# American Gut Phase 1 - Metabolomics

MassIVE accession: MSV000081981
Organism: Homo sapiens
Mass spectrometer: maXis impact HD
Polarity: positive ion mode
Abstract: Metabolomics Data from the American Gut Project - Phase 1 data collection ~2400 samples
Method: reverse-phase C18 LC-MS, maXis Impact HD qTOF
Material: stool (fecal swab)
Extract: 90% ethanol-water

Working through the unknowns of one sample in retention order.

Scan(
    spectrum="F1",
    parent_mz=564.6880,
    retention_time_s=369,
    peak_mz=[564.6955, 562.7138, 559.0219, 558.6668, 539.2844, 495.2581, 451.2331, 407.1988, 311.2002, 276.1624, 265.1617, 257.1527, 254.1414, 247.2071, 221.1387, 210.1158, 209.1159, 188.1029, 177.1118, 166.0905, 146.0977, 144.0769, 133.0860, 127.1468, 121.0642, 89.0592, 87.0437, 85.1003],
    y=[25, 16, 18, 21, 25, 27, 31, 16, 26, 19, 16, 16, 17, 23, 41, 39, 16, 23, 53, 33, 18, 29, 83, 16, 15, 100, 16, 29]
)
Low-mass fragments fit 133.0860 C6H13O3+, 89.0592 C4H9O2+, 87.0437 C4H7O2+, 85.1003 C6H13+. Commonly read as 133.0860 (polyethylene glycol unit), 89.0592 (polyethylene glycol unit), though other structures fit. No formula scored well. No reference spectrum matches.

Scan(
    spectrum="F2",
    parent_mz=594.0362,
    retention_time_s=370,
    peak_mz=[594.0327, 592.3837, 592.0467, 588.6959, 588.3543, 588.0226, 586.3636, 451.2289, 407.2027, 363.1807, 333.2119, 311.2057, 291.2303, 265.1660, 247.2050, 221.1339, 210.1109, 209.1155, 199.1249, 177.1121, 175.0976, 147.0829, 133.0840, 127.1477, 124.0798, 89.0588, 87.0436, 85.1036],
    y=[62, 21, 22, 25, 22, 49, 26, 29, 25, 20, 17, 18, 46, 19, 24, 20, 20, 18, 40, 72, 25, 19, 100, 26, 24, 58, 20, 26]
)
Low-mass fragments fit 127.1477 C9H19+, 89.0588 C4H9O2+, 87.0436 C4H7O2+. Commonly read as 89.0588 (polyethylene glycol unit), though other structures fit. No formula scored well. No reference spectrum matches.

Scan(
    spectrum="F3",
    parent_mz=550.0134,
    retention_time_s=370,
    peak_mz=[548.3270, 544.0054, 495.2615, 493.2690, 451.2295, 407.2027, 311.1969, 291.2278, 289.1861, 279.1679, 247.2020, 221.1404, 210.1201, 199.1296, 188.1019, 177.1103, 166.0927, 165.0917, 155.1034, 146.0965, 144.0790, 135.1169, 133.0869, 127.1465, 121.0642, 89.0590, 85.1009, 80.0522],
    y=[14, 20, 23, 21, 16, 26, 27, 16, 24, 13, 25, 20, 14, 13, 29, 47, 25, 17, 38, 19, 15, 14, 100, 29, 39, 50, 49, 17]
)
Low-mass fragments fit 146.0965 C10H12N+, 135.1169 C10H15+, 89.0590 C4H9O2+, 85.1009 C6H13+. Commonly read as 89.0590 (polyethylene glycol unit), though other structures fit. No formula scored well. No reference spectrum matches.

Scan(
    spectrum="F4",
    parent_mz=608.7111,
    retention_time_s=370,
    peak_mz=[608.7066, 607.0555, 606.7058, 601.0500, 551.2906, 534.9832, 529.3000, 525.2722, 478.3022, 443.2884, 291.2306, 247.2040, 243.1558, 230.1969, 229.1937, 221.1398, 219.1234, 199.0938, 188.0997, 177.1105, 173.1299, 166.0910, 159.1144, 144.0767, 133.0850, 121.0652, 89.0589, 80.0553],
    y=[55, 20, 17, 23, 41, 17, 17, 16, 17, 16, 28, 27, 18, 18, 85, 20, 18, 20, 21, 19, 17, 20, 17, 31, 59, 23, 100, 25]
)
Low-mass fragments fit 121.0652 C8H9O+, 89.0589 C4H9O2+. Commonly read as 89.0589 (polyethylene glycol unit), though other structures fit. No formula scored well. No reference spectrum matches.

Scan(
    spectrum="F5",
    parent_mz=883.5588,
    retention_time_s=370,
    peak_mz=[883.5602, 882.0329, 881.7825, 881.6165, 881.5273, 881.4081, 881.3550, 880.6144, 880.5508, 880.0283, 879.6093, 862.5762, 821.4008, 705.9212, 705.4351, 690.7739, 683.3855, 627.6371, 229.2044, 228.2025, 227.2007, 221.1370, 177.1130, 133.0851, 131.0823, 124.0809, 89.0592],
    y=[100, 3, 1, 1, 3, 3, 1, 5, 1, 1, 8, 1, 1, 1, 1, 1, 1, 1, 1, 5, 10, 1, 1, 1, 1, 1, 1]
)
[M+Na]+ of C42H84O17; a weak lead is CCCCCCCCCCCC(=O)OCCOCCOCCOCCOCCOCCOCCOCCOCCOCCOCCOCCOCCOCCOCCO or something close to it.

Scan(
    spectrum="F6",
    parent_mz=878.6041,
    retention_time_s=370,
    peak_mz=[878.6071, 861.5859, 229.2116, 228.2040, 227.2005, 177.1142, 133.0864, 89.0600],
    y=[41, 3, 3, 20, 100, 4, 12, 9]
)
[M+NH4]+ of C42H84O17; probably CCCCCCCCCCCC(=O)OCCOCCOCCOCCOCCOCCOCCOCCOCCOCCOCCOCCOCCOCCOCCO or a near isomer. Likely class: Fatty Acyls.
Annotated peaks: m/z 89.0600 C4H9O2+ | m/z 133.0864 C6H13O3+ | m/z 227.2005 C14H27O2+ | m/z 878.6071 precursor
Chance of each structure for C42H84O17 [M+NH4]+: CCCCCCCCCCCC(=O)OCCOCCOCCOCCOCCOCCOCCOCCOCCOCCOCCOCCOCCOCCOCCO (0.75) | none of these (0.25)

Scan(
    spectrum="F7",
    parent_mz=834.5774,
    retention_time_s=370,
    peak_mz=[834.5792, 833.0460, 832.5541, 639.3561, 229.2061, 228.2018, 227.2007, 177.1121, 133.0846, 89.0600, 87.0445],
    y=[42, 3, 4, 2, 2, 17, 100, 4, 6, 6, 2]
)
[M+NH4]+ of C40H80O16; probably CCCCCCCCCCCC(=O)OCCOCCOCCOCCOCCOCCOCCOCCOCCOCCOCCOCCOCCOCCO or a near isomer. Likely class: Fatty Acyls.
Annotated peaks: m/z 89.0600 C4H9O2+ | m/z 177.1121 C8H17O4+ | m/z 227.2007 C14H27O2+ | m/z 834.5792 precursor
Chance of each structure for C40H80O16 [M+NH4]+: CCCCCCCCCCCC(=O)OCCOCCOCCOCCOCCOCCOCCOCCOCCOCCOCCOCCOCCOCCO (0.76) | none of these (0.24)

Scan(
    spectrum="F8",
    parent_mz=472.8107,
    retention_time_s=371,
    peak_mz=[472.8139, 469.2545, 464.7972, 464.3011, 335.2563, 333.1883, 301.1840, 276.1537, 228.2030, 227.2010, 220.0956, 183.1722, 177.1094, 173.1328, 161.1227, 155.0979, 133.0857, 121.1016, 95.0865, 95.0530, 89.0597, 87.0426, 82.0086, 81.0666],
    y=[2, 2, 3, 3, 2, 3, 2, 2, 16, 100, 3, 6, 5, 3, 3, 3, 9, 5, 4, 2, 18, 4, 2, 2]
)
Low-mass fragments fit 121.1016 C9H13+, 89.0597 C4H9O2+. Commonly read as 89.0597 (polyethylene glycol unit), though other structures fit. No formula scored well. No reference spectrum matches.

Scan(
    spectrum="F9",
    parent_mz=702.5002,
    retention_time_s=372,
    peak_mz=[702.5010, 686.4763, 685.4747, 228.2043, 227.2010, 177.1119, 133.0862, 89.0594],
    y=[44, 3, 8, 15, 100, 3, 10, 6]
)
[M+NH4]+ of C34H68O13; probably CCCCCCCCCCCC(=O)OCCOCCOCCOCCOCCOCCOCCOCCOCCOCCOCCO or a near isomer. Likely class: Fatty Acyls.
Annotated peaks: m/z 89.0594 C4H9O2+ | m/z 133.0862 C6H13O3+ | m/z 227.2010 C14H27O2+ | m/z 685.4747 C34H69O13+ | m/z 702.5010 precursor
Chance of each structure for C34H68O13 [M+NH4]+: CCCCCCCCCCCC(=O)OCCOCCOCCOCCOCCOCCOCCOCCOCCOCCOCCO (0.76) | none of these (0.24)

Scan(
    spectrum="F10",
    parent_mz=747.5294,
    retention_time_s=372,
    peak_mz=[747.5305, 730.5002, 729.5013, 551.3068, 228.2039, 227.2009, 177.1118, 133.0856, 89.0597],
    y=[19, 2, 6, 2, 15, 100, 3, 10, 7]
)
[M+NH4]+ of C36H72O14; a weak lead is CCCCCCCCCCCC(=O)OCCOCCOCCOCCOCCOCCOCCOCCOCCOCCOCCOCCO or something close to it. Likely class: Fatty Acyls. The selected precursor is its M+1 isotope peak.

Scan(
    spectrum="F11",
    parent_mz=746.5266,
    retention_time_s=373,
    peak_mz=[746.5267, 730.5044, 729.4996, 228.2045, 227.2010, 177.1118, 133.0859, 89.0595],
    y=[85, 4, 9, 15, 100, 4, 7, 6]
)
[M+NH4]+ of C36H72O14; probably CCCCCCCCCCCC(=O)OCCOCCOCCOCCOCCOCCOCCOCCOCCOCCOCCOCCO or a near isomer. Likely class: Fatty Acyls.
Annotated peaks: m/z 89.0595 C4H9O2+ | m/z 133.0859 C6H13O3+ | m/z 227.2010 C14H27O2+ | m/z 729.4996 C36H73O14+ | m/z 746.5267 precursor
Chance of each structure for C36H72O14 [M+NH4]+: CCCCCCCCCCCC(=O)OCCOCCOCCOCCOCCOCCOCCOCCOCCOCCOCCOCCO (0.72) | none of these (0.28)

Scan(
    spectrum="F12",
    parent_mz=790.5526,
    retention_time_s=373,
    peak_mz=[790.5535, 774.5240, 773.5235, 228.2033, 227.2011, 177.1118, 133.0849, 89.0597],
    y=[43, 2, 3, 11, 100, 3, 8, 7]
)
[M+NH4]+ of C38H76O15; probably CCCCCCCCCCCC(=O)OCCOCCOCCOCCOCCOCCOCCOCCOCCOCCOCCOCCOCCO or a near isomer. Likely class: Fatty Acyls.
Annotated peaks: m/z 89.0597 C4H9O2+ | m/z 133.0849 C6H13O3+ | m/z 227.2011 C14H27O2+ | m/z 790.5535 precursor
Chance of each structure for C38H76O15 [M+NH4]+: CCCCCCCCCCCC(=O)OCCOCCOCCOCCOCCOCCOCCOCCOCCOCCOCCOCCOCCO (0.74) | none of these (0.26)

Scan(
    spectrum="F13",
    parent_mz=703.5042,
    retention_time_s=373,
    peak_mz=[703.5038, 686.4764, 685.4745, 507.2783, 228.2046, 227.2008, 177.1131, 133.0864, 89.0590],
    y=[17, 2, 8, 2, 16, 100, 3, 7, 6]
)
Ion C34H72NO13+, likely [M+NH4]+ of C34H68O13; structure open. The selected precursor is its M+1 isotope peak.

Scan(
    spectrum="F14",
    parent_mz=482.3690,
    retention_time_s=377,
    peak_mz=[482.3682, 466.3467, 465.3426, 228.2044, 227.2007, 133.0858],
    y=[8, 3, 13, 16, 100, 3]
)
[M+NH4]+ of C24H48O8; probably CCCCCCCCCCCC(=O)OCCOCCOCCOCCOCCOCCO or a near isomer. Likely class: Fatty Acyls.
Annotated peaks: m/z 227.2007 C14H27O2+ | m/z 465.3426 C24H49O8+ | m/z 482.3682 precursor
Chance of each structure for C24H48O8 [M+NH4]+: CCCCCCCCCCCC(=O)OCCOCCOCCOCCOCCOCCO (0.77) | none of these (0.23)

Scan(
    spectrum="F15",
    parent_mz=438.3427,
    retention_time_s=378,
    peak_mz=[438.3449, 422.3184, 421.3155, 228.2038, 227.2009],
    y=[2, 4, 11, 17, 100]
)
[M+NH4]+ of C22H44O7; probably CCCCCCCCCCCC(=O)OCCOCCOCCOCCOCCO or a near isomer. Likely class: Fatty Acyls.
Annotated peaks: m/z 227.2009 C14H27O2+ | m/z 421.3155 C22H45O7+ | m/z 438.3449 precursor
Chance of each structure for C22H44O7 [M+NH4]+: CCCCCCCCCCCC(=O)OCCOCCOCCOCCOCCO (0.75) | none of these (0.25)

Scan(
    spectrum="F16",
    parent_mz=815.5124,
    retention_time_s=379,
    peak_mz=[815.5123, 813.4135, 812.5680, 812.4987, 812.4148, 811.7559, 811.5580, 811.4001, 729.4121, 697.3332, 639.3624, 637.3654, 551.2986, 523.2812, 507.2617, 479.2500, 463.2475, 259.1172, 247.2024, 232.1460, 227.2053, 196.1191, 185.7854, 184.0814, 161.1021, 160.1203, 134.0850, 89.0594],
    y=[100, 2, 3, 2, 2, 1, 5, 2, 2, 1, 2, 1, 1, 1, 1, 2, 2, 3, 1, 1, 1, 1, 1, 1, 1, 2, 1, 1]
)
Best ion formula, uncertain: C41H76NaO14+. Another ion of the same compound would help confirm this.

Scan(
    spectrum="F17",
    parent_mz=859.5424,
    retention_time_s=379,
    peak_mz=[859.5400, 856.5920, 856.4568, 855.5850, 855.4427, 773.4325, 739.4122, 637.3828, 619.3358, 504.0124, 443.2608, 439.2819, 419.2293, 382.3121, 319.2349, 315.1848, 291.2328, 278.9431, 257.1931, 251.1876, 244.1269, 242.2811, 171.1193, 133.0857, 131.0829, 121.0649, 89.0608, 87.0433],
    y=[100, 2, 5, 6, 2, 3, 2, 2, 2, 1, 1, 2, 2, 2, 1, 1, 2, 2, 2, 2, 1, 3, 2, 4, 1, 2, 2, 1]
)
Best ion formula, uncertain: C43H80NaO15+. This scan alone may not settle the call.

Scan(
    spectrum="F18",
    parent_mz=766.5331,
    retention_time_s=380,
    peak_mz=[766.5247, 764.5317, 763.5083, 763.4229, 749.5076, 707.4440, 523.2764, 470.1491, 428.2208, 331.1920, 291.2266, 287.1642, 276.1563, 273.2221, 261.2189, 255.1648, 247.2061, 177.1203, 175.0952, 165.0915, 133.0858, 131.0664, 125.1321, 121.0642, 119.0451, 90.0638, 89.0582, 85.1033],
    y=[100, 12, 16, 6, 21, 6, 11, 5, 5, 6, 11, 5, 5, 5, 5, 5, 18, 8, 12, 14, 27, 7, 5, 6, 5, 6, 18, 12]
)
Best ion formula, uncertain: C39H76NO13+.

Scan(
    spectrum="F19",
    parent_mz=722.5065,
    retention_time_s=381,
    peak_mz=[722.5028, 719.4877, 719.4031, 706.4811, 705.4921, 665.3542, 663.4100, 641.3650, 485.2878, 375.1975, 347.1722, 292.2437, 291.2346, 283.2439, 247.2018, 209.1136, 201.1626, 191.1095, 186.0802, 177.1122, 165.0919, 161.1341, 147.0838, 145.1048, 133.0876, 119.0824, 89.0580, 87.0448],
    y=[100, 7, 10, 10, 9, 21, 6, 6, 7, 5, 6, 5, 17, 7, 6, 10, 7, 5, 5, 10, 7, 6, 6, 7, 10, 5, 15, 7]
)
Ion formula C37H72NO12+; adduct and structure open. This scan alone may not settle the call.
